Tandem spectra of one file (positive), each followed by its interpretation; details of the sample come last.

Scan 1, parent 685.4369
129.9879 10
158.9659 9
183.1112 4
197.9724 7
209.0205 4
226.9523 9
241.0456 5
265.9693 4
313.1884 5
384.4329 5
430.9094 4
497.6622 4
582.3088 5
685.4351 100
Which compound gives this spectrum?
Ion formula C42H63NaO4P+; adduct and structure open. Another ion of the same compound would help confirm this. RT 8.7 min.

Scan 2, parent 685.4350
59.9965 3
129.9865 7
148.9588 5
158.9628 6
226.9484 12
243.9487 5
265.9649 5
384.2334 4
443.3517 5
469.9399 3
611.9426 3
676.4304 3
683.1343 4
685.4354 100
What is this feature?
Ion formula C42H63NaO4P+; adduct and structure open. Another ion of the same compound would help confirm this. RT 8.6 min.

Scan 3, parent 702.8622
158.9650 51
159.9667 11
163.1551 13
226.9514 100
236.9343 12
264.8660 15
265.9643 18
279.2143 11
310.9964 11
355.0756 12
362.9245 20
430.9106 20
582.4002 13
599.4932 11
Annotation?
No confident formula. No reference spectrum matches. RT 8.1 min.

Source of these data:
Species named by the depositors: Homo sapiens
Instrument: maXis
Study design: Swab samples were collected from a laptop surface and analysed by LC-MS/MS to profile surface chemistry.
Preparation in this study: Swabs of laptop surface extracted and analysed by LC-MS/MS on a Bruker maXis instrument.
Material: laptop surface swab
Setting: laptop surface
Title: laptop v3
MassIVE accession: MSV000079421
